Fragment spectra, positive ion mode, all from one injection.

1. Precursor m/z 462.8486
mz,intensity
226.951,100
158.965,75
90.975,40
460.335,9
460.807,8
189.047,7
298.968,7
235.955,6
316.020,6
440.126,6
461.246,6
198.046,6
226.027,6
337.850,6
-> Likely inorganic or metal-containing ion. A better scan would help confirm this. Retention time: 9.6 min.

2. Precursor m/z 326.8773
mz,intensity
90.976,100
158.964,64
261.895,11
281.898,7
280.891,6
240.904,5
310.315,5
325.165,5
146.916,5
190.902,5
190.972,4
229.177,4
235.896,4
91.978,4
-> Likely inorganic or metal-containing ion. Retention time: 9.6 min.

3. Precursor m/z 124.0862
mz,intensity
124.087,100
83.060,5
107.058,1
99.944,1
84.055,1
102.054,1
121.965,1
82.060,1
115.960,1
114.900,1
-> Composition C6H10N3+; not identified further. A better scan would help confirm this. Retention time: 9.6 min.

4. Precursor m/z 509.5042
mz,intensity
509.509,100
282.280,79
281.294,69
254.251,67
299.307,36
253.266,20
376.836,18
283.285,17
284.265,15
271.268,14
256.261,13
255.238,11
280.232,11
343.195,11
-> Composition C32H65N2O2+; not identified further. A better scan would help confirm this. Retention time: 9.6 min.

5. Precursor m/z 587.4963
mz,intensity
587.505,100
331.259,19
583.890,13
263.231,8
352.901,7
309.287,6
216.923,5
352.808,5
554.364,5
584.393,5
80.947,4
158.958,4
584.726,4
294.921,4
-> Ion formula probably C36H68NaO4+. This ion alone may not settle the call. Retention time: 9.6 min.

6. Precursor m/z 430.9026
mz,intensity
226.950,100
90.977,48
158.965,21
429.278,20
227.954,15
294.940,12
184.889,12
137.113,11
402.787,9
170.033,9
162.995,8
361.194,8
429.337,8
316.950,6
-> Likely inorganic or metal-containing ion. Retention time: 9.7 min.

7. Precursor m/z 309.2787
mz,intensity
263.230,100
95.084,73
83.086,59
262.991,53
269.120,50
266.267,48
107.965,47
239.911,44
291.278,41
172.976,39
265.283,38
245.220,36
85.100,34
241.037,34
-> Likely formula C20H36O2 ([M+H]+, ion C20H37O2+). Retention time: 9.7 min.

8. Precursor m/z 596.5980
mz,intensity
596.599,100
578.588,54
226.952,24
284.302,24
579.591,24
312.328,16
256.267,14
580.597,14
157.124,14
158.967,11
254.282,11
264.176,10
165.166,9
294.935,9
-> Likely formula C38H77NO3 ([M+H]+, ion C38H78NO3+). Retention time: 9.7 min.

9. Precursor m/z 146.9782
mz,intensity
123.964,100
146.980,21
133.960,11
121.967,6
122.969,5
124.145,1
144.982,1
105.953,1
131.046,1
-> Likely inorganic or metal-containing ion. Retention time: 9.7 min.

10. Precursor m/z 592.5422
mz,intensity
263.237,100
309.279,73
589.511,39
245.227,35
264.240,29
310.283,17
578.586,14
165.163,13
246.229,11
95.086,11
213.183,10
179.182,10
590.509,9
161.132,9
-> Fragments with one fitting formula: 95.086 C7H11+. Retention time: 9.7 min.

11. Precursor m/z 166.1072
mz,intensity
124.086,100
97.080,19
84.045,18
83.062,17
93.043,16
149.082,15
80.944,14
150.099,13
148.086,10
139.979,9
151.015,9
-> Fragments with one fitting formula: 83.062 C4H7N2+. Retention time: 9.8 min.

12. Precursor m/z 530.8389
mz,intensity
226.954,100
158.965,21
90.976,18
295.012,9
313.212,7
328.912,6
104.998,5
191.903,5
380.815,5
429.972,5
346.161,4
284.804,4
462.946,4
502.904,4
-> Reads as salt cluster ion (C5H9O12Cl2Na7K+). A better scan would help confirm this. Retention time: 9.8 min.

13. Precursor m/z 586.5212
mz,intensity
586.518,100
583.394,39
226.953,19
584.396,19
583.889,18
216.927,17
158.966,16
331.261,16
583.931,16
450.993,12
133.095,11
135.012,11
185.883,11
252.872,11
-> Composition C36H69NNaO3+; not identified further. This ion alone may not settle the call. Much of the strong signal is not assigned to this ion. Retention time: 9.8 min.

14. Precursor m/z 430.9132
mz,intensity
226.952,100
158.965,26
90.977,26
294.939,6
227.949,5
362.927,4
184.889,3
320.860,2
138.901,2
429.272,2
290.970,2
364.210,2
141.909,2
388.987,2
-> Likely inorganic or metal-containing ion. Retention time: 9.9 min.

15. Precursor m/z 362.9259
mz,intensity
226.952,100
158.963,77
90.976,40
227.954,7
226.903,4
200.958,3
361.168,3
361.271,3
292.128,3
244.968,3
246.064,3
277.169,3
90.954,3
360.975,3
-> Likely inorganic or metal-containing ion. Retention time: 9.9 min.

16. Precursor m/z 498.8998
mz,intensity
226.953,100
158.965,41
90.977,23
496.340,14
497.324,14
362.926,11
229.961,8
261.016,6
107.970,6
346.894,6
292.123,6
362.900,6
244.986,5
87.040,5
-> Likely inorganic or metal-containing ion. A better scan would help confirm this. Retention time: 10.0 min.

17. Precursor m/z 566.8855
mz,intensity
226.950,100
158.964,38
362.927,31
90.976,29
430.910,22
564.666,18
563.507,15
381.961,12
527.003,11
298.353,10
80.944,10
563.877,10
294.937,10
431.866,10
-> Likely inorganic or metal-containing ion. A better scan would help confirm this. Retention time: 10.0 min.

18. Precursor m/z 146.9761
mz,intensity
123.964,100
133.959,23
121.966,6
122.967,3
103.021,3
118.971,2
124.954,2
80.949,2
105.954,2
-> Likely inorganic or metal-containing ion. Retention time: 10.0 min.

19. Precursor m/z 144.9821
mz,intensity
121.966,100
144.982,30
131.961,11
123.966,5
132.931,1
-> Likely inorganic or metal-containing ion. Retention time: 10.1 min.

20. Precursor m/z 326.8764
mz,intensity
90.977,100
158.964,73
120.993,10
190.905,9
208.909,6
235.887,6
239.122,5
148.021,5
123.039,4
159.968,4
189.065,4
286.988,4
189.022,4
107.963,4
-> Reads as salt cluster ion (C2H4O4Cl2F3Na3K+). A better scan would help confirm this. Retention time: 10.2 min.

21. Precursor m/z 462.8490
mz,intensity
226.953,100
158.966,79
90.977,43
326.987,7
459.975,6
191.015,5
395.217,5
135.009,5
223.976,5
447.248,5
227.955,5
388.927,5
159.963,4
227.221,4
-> Likely inorganic or metal-containing ion. A better scan would help confirm this. Retention time: 10.2 min.

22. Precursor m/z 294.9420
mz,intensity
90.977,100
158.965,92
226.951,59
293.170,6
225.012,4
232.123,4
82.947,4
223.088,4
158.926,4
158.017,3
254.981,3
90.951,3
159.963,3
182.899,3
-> Reads as salt cluster ion (C4O4F6Na3+). Retention time: 10.3 min.

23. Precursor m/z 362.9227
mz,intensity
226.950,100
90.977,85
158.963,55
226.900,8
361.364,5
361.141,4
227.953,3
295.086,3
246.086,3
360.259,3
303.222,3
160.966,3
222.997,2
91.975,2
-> Likely inorganic or metal-containing ion. Retention time: 10.3 min.

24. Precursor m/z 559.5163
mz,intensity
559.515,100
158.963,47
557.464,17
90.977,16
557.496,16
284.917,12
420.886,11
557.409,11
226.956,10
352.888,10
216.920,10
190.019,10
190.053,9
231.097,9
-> Ion formula probably C34H68N2NaO2+. This ion alone may not settle the call. Retention time: 10.3 min.

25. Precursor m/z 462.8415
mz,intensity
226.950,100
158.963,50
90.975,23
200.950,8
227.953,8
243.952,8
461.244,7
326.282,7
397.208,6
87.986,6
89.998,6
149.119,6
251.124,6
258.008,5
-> Likely inorganic or metal-containing ion. Retention time: 10.3 min.

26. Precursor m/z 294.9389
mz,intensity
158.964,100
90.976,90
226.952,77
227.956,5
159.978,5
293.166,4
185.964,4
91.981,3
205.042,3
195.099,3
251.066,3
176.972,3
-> Reads as salt cluster ion (C4O4F6Na3+). Retention time: 10.3 min.

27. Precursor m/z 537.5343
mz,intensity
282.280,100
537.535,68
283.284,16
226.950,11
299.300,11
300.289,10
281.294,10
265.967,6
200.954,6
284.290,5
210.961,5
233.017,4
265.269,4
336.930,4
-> Ion formula probably C34H69N2O2+. Retention time: 10.3 min.
Candidates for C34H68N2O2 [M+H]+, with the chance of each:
- N-[2-(hexadecanoylamino)ethyl]hexadecanamide, CCCCCCCCCCCCCCCC(=O)NCCNC(=O)CCCCCCCCCCCCCCC: 38%
- not listed: 62%
Assigned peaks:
- 537.535 precursor
- 300.289 C18H38NO2+
- 282.280 C18H36NO+
- 281.294 C18H37N2+

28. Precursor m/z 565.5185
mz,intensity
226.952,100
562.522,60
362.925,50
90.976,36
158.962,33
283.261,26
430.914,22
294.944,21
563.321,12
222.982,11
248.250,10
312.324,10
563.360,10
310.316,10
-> Ion formula probably C36H69O4+. Much of the strong signal is not assigned to this ion. Retention time: 10.5 min.

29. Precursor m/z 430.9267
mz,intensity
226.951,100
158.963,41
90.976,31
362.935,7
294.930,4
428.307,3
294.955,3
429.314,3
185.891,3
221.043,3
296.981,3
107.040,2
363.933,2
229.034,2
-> Likely inorganic or metal-containing ion. Retention time: 10.5 min.

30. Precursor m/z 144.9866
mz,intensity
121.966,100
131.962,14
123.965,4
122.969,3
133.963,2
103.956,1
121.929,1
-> Likely inorganic or metal-containing ion. Retention time: 10.5 min.

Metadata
Mass spectrometer: impact
Sample: run type: blank; method: C18 reverse phase, ESI positive, Maxis Impact HD
Data set: Malawi Legume Study
Repository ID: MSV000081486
